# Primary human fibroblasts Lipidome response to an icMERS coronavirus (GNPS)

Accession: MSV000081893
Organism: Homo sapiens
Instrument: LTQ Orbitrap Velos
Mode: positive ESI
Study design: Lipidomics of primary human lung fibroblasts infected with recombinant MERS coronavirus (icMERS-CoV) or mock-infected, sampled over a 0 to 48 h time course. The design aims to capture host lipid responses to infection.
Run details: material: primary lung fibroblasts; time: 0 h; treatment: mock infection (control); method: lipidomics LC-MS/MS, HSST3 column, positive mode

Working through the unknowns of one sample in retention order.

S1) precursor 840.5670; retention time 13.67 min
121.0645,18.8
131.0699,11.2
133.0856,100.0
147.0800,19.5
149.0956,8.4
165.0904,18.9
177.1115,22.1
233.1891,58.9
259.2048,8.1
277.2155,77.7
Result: [M+NH4]+ of C42H78O15; a weak lead is Triton X-100.14, CC(C)(C)CC(C)(C)c1ccc(OCCOCCOCCOCCOCCOCCOCCOCCOCCOCCOCCOCCOCCOCCO)cc1 or something close to it. (p = 0.51).
Candidates for C42H78O15 [M+NH4]+, with the chance of each: Triton X-100.14, CC(C)(C)CC(C)(C)c1ccc(OCCOCCOCCOCCOCCOCCOCCOCCOCCOCCOCCOCCOCCOCCO)cc1 0.27; CCCCCCCCc1ccc(OCCOCCOCCOCCOCCOCCOCCOCCOCCOCCOCCOCCOCCOCCO)cc1 0.15; none of these 0.58
Annotated peaks: 277.2155 C18H29O2+; 259.2048 C18H27O+; 233.1891 C16H25O+; 177.1115 C8H17O4+; 165.0904 C10H13O2+; 149.0956 C10H13O+; 147.0800 C10H11O+; 133.0856 C6H13O3+; 131.0699 C6H11O3+; 121.0645 C8H9O+

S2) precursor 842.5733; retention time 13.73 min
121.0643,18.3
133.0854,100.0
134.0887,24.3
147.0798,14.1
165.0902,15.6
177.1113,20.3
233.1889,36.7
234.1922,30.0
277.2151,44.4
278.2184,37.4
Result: Ion formula probably C42H82NO15+. The selected precursor is its M+2 isotope peak. (p = 0.69)

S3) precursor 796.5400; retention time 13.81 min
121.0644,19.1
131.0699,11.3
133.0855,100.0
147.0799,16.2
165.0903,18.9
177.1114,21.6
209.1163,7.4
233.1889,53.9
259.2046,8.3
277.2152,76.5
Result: [M+NH4]+ of C40H74O14; a weak lead is Triton X-100.13, CC(C)(C)CC(C)(C)c1ccc(OCCOCCOCCOCCOCCOCCOCCOCCOCCOCCOCCOCCOCCO)cc1 or something close to it. (p = 0.51).
Candidates for C40H74O14 [M+NH4]+, with the chance of each: Triton X-100.13, CC(C)(C)CC(C)(C)c1ccc(OCCOCCOCCOCCOCCOCCOCCOCCOCCOCCOCCOCCOCCO)cc1 0.28; CCCCCCCCc1ccc(OCCOCCOCCOCCOCCOCCOCCOCCOCCOCCOCCOCCOCCO)cc1 0.13; none of these 0.59
Annotated peaks: 277.2152 C18H29O2+; 259.2046 C18H27O+; 233.1889 C16H25O+; 209.1163 C12H17O3+; 177.1114 C8H17O4+; 165.0903 C10H13O2+; 147.0799 C10H11O+; 133.0855 C6H13O3+; 131.0699 C6H11O3+; 121.0644 C8H9O+

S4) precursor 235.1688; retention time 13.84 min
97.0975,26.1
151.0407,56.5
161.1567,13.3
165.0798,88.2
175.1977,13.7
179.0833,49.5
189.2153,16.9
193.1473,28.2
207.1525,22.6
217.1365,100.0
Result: Ion formula C15H23O2+; adduct and structure open. A better scan would help confirm this. Some main peaks are unassigned, so the spectrum may be mixed.

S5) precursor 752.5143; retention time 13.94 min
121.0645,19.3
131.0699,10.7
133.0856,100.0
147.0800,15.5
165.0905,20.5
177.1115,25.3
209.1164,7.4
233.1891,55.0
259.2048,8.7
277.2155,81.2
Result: [M+NH4]+ of C38H70O13; a weak lead is CC(C)(C)CC(C)(C)c1ccc(OCCOCCOCCOCCOCCOCCOCCOCCOCCOCCOCCOCCO)cc1 or something close to it. (p = 0.51).
Candidates for C38H70O13 [M+NH4]+, with the chance of each: CC(C)(C)CC(C)(C)c1ccc(OCCOCCOCCOCCOCCOCCOCCOCCOCCOCCOCCOCCO)cc1 0.25; CCCCCCCCc1ccc(OCCOCCOCCOCCOCCOCCOCCOCCOCCOCCOCCOCCO)cc1 0.17; none of these 0.58
Annotated peaks: 277.2155 C18H29O2+; 259.2048 C18H27O+; 233.1891 C16H25O+; 209.1164 C12H17O3+; 177.1115 C8H17O4+; 165.0905 C10H13O2+; 147.0800 C10H11O+; 133.0856 C6H13O3+; 131.0699 C6H11O3+; 121.0645 C8H9O+

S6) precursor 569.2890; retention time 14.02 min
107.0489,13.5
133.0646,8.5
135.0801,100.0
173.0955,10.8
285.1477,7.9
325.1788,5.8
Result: [M+H]+ of C36H40O6; a weak lead is CC(C)(c1ccc(O)cc1)c1ccc(OCC(O)COc2ccc(C(C)(C)c3ccc(OCC4CO4)cc3)cc2)cc1 or something close to it. Class: Benzene and substituted derivatives. (p = 0.51).
Candidates for C36H40O6 [M+H]+, with the chance of each: CC1(C)c2ccc(cc2)OCC(O)COc2ccc(cc2)C(C)(C)c2ccc(cc2)OCC(O)COc2ccc1cc2 0.30; CC(C)(c1ccc(O)cc1)c1ccc(OCC(O)COc2ccc(C(C)(C)c3ccc(OCC4CO4)cc3)cc2)cc1 0.25; none of these 0.45
Annotated peaks: 325.1788 C21H25O3+; 285.1477 C18H21O3+; 173.0955 C12H13O+; 135.0801 C9H11O+; 133.0646 C9H9O+; 107.0489 C7H7O+

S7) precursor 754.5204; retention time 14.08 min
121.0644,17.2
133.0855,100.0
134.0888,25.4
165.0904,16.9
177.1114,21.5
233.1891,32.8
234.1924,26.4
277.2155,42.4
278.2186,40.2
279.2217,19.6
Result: Ion formula probably C38H74NO13+. The selected precursor is its M+2 isotope peak. (p = 0.66)

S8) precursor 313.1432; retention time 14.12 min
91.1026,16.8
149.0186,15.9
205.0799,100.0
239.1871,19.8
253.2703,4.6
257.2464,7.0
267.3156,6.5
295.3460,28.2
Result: Ion formula C19H21O4+; adduct and structure open. A better scan would help confirm this. Some main peaks are unassigned, so the spectrum may be mixed.

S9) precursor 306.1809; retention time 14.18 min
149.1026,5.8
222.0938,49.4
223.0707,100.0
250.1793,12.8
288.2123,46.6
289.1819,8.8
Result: Ion formula probably C16H24N3O3+. A better scan would help confirm this.

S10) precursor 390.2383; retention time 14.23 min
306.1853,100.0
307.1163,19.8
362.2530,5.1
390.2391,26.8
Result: Formula candidates: C21H32N3O4+ 0.31.

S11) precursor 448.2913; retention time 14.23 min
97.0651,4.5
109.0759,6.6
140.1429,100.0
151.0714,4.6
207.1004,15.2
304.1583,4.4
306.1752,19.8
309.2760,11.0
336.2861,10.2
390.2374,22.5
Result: Small ions: 140.1429 C9H18N+, 109.0759 C6H9N2+.

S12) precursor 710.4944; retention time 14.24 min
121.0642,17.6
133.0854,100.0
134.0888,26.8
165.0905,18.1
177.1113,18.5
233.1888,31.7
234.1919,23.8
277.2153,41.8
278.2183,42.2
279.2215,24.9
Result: Ion formula probably C36H70NO12+. The selected precursor is its M+2 isotope peak. (p = 0.64)

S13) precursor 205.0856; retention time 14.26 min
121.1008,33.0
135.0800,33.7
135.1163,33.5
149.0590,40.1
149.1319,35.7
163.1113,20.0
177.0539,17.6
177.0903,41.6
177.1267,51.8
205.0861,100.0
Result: Ion formula probably C12H13O3+. (p = 0.62).
Candidates for C12H14O4 [M+H-H2O]+, with the chance of each: 4-(4-ethoxyphenyl)-4-oxobutanoic acid, CCOc1ccc(C(=O)CCC(=O)O)cc1 0.17; none of these 0.83
Annotated peaks: 205.0861 precursor; 177.0903 C11H13O2+ loss of CO; 177.0539 C10H9O3+ loss of C2H4; 149.0590 C9H9O2+ loss of C3H4O; 135.0800 C9H11O+ loss of C3H2O2; 121.1008 C9H13+ loss of C3O3

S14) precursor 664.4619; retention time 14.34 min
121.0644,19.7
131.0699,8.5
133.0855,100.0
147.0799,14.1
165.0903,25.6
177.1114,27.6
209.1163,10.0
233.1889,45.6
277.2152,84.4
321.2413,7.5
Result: [M+NH4]+ of C34H62O11; a weak lead is Oxtoxynol-10, CC(C)(C)CC(C)(C)c1ccc(OCCOCCOCCOCCOCCOCCOCCOCCOCCOCCO)cc1 or something close to it. Class: Benzene and substituted derivatives. (p = 0.51).
Candidates for C34H62O11 [M+NH4]+, with the chance of each: Oxtoxynol-10, CC(C)(C)CC(C)(C)c1ccc(OCCOCCOCCOCCOCCOCCOCCOCCOCCOCCO)cc1 0.29; CCCCCCCCc1ccc(OCCOCCOCCOCCOCCOCCOCCOCCOCCOCCO)cc1 0.09; CCCCCC(C)(C)c1ccc(OCCOCCOCCOCCOCCOCCOCCOCCOCCOCCO)cc1 0.03; none of these 0.59
Annotated peaks: 321.2413 C20H33O3+; 277.2152 C18H29O2+; 233.1889 C16H25O+; 209.1163 C12H17O3+; 177.1114 C8H17O4+; 165.0903 C10H13O2+; 147.0799 C10H11O+; 133.0855 C6H13O3+; 131.0699 C6H11O3+; 121.0644 C8H9O+

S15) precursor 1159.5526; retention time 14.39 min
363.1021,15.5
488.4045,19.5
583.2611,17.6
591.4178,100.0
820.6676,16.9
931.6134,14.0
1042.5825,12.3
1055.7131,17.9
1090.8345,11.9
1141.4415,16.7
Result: Ion formula probably C72H80NaO12+. This ion alone may not settle the call.

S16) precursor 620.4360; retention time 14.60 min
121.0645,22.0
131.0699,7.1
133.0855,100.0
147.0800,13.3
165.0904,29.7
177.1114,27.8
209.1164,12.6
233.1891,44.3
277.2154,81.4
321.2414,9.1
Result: [M+NH4]+ of C32H58O10; a weak lead is CCCCCCCCc1ccc(OCCOCCOCCOCCOCCOCCOCCOCCOCCO)cc1 or something close to it. Class: Benzene and substituted derivatives. (p = 0.52).
Candidates for C32H58O10 [M+NH4]+, with the chance of each: Igepal CA, CC(C)(C)CC(C)(C)c1ccc(OCCOCCOCCOCCOCCOCCOCCOCCOCCO)cc1 0.30; CCCCCCCCc1ccc(OCCOCCOCCOCCOCCOCCOCCOCCOCCO)cc1 0.14; none of these 0.56
Annotated peaks: 321.2414 C20H33O3+; 277.2154 C18H29O2+; 233.1891 C16H25O+; 209.1164 C12H17O3+; 177.1114 C8H17O4+; 165.0904 C10H13O2+; 147.0800 C10H11O+; 133.0855 C6H13O3+; 131.0699 C6H11O3+; 121.0645 C8H9O+

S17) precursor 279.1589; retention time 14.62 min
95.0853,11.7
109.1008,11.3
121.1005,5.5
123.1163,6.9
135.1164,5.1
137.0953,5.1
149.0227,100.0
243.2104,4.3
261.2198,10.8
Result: C16H23O4+; most likely C16H22O4 as [M+H]+. No structure assigned. Class: Benzene and substituted derivatives. (p = 0.97).
Candidates for C16H22O4 [M+H]+, with the chance of each: Dibutyl phthalate, CCCCOC(=O)c1ccccc1C(=O)OCCCC 0.20; Diisobutyl phthalate, CC(C)COC(=O)c1ccccc1C(=O)OCC(C)C 0.11; MEHP, CCCCC(CC)COC(=O)c1ccccc1C(=O)O 0.06; Octyl hydrogen phthalate, CCCCCCCCOC(=O)c1ccccc1C(=O)O 0.04; none of these 0.59
Annotated peaks: 149.0227 C8H5O3+; 137.0953 C9H13O+; 135.1164 C10H15+; 123.1163 C9H15+; 121.1005 C9H13+; 109.1008 C8H13+; 95.0853 C7H11+

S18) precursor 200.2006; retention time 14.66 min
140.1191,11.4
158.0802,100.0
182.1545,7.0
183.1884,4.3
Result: Ion formula probably C12H26NO+. Some main peaks are unassigned, so the spectrum may be mixed.

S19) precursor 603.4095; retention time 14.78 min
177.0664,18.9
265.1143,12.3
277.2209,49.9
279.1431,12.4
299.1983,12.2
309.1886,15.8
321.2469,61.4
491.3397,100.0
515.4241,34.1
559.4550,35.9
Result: Ion formula probably C32H59O10+. A better scan would help confirm this. Some main peaks are unassigned, so the spectrum may be mixed.

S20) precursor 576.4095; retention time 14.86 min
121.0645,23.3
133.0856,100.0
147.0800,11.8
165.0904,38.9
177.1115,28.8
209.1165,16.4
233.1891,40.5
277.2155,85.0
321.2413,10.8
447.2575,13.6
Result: [M+NH4]+ of C30H54O9; a weak lead is Anapoe-X-114, CC(C)(C)CC(C)(C)c1ccc(OCCOCCOCCOCCOCCOCCOCCOCCO)cc1 or something close to it. Class: Benzene and substituted derivatives. (p = 0.52).
Candidates for C30H54O9 [M+NH4]+, with the chance of each: Anapoe-X-114, CC(C)(C)CC(C)(C)c1ccc(OCCOCCOCCOCCOCCOCCOCCOCCO)cc1 0.36; none of these 0.64
Annotated peaks: 447.2575 C22H39O9+; 277.2155 C18H29O2+; 233.1891 C16H25O+; 209.1165 C12H17O3+; 177.1115 C8H17O4+; 165.0904 C10H13O2+; 147.0800 C10H11O+; 133.0856 C6H13O3+; 121.0645 C8H9O+

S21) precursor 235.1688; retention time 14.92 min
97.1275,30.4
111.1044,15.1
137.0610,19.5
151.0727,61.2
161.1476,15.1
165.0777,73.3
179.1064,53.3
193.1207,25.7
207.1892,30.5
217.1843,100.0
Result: Ion formula probably C15H23O2+. Some main peaks are unassigned, so the spectrum may be mixed.

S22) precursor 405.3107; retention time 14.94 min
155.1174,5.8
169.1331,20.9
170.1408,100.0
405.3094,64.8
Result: Formula candidates: C24H41N2O3+ 0.82. Top candidate: [M+H]+ of C24H40N2O3. Under C24H41N2O3+: assigned ions: 169.1331 C9H17N2O+, 155.1174 C8H15N2O+.

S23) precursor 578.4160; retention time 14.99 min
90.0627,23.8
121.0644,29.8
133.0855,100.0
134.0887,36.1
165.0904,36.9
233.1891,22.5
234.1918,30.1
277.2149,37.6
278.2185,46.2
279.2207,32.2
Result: Unknown.

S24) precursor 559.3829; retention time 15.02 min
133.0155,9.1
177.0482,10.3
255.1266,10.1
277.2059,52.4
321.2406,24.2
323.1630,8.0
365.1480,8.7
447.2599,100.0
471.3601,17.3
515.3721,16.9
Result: C30H55O9+; most likely C30H54O9 as [M+H]+. No structure assigned. A better scan would help confirm this. (p = 0.89).
Candidates for C30H54O9 [M+H]+, with the chance of each: Anapoe-X-114, CC(C)(C)CC(C)(C)c1ccc(OCCOCCOCCOCCOCCOCCOCCOCCO)cc1 0.31; CCCCCCCCc1ccc(OCCOCCOCCOCCOCCOCCOCCOCCO)cc1 0.12; none of these 0.57
Annotated peaks: 447.2599 C22H39O9+; 321.2406 C20H33O3+

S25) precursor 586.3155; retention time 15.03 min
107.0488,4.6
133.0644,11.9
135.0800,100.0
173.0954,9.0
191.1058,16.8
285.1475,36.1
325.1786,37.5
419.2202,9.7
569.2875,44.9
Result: [M+NH4]+ of C36H40O6; a weak lead is CC(C)(c1ccc(O)cc1)c1ccc(OCC(O)COc2ccc(C(C)(C)c3ccc(OCC4CO4)cc3)cc2)cc1 or something close to it. Class: Benzene and substituted derivatives. (p = 0.50).
Candidates for C36H40O6 [M+NH4]+, with the chance of each: CC(C)(c1ccc(O)cc1)c1ccc(OCC(O)COc2ccc(C(C)(C)c3ccc(OCC4CO4)cc3)cc2)cc1 0.22; CC1(C)c2ccc(cc2)OCC(O)COc2ccc(cc2)C(C)(C)c2ccc(cc2)OCC(O)COc2ccc1cc2 0.22; none of these 0.56
Annotated peaks: 569.2875 C36H41O6+ loss of NH3; 419.2202 C27H31O4+; 325.1786 C21H25O3+; 285.1475 C18H21O3+; 191.1058 C12H15O2+; 173.0954 C12H13O+; 135.0800 C9H11O+; 133.0644 C9H9O+; 107.0488 C7H7O+

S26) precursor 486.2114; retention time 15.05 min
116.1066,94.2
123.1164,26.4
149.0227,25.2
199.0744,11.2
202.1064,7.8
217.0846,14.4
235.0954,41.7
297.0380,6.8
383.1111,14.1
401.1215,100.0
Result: Ion formula probably C26H32NO8+. (p = 0.73).
Annotated peaks: 401.1215 C21H21O8+ loss of C5H11N; 383.1111 C21H19O7+; 297.0380 C16H9O6+; 235.0954 C13H15O4+; 217.0846 C13H13O3+; 202.1064 C9H16NO4+; 199.0744 C13H11O2+; 149.0227 C8H5O3+; 123.1164 C9H15+

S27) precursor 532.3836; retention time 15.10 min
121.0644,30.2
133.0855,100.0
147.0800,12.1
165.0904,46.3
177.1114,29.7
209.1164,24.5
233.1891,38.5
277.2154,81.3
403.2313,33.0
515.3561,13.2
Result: [M+NH4]+ of C28H50O8; a weak lead is CC(C)(C)CC(C)(C)c1ccc(OCCOCCOCCOCCOCCOCCOCCO)cc1 or something close to it. Class: Benzene and substituted derivatives. (p = 0.52).
Candidates for C28H50O8 [M+NH4]+, with the chance of each: CC(C)(C)CC(C)(C)c1ccc(OCCOCCOCCOCCOCCOCCOCCO)cc1 0.43; none of these 0.57
Annotated peaks: 515.3561 C28H51O8+ loss of NH3; 403.2313 C20H35O8+; 277.2154 C18H29O2+; 233.1891 C16H25O+; 209.1164 C12H17O3+; 165.0904 C10H13O2+; 147.0800 C10H11O+; 121.0644 C8H9O+

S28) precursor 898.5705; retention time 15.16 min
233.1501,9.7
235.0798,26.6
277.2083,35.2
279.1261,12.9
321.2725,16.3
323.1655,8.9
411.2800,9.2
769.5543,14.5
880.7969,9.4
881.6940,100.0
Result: Ion formula C44H84NO17+; adduct and structure open. A better scan would help confirm this. Some main peaks are unassigned, so the spectrum may be mixed.

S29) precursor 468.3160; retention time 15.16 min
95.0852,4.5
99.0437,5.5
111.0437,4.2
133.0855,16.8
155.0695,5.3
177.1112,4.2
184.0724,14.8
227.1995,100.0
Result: Formula candidates: C22H46NO9+ 0.44; C26H46NO4S+ 0.12.

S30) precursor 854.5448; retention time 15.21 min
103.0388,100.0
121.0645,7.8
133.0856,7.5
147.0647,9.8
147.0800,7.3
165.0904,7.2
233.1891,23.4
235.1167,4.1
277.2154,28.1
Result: [M+NH4]+ of C42H76O16; a weak lead is CCCCCCCCc1ccc(OCCOCCOCCOCCOCCOCCOCCOCCOCCOCCOCCOCCOCCOCC(=O)O)cc1 or something close to it. (p = 0.51).
Candidates for C42H76O16 [M+NH4]+, with the chance of each: CCCCCCCCc1ccc(OCCOCCOCCOCCOCCOCCOCCOCCOCCOCCOCCOCCOCCOCC(=O)O)cc1 0.30; CC(C)(C)CC(C)(C)c1ccc(OCCOCCOCCOCCOCCOCCOCCOCCOCCOCCOCCOCCOCCOCC(=O)O)cc1 (in silico) 0.12; none of these 0.58
Annotated peaks: 277.2154 C18H29O2+; 235.1167 C10H19O6+; 233.1891 C16H25O+; 165.0904 C10H13O2+; 147.0800 C10H11O+; 147.0647 C6H11O4+; 133.0856 C6H13O3+; 121.0645 C8H9O+; 103.0388 C4H7O3+

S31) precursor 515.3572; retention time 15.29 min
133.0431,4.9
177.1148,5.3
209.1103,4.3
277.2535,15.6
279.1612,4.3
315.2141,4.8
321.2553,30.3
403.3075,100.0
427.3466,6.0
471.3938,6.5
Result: Ion formula C28H51O8+; adduct and structure open. A better scan would help confirm this.

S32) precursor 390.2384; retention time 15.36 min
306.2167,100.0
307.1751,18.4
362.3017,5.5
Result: Formula candidates: C21H32N3O4+ 0.15.

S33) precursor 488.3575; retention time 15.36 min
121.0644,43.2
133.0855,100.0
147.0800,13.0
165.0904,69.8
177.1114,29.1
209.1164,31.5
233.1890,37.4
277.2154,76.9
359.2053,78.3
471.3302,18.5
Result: [M+NH4]+ of C26H46O7; a weak lead is CC(C)(C)CC(C)(C)c1ccc(OCCOCCOCCOCCOCCOCCO)cc1 or something close to it. Class: Benzene and substituted derivatives. (p = 0.53).
Candidates for C26H46O7 [M+NH4]+, with the chance of each: CC(C)(C)CC(C)(C)c1ccc(OCCOCCOCCOCCOCCOCCO)cc1 0.42; none of these 0.58
Annotated peaks: 471.3302 C26H47O7+ loss of NH3; 359.2053 C18H31O7+; 233.1890 C16H25O+; 209.1164 C12H17O3+; 165.0904 C10H13O2+; 147.0800 C10H11O+; 121.0644 C8H9O+

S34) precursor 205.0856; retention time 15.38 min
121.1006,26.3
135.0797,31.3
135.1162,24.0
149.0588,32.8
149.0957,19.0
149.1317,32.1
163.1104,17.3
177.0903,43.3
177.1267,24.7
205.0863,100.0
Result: Ion formula probably C12H13O3+. (p = 0.71).
Annotated peaks: 205.0863 precursor; 177.0903 C11H13O2+ loss of CO; 149.0957 C10H13O+ loss of C2O2; 149.0588 C9H9O2+ loss of C3H4O; 135.0797 C9H11O+ loss of C3H2O2; 121.1006 C9H13+ loss of C3O3
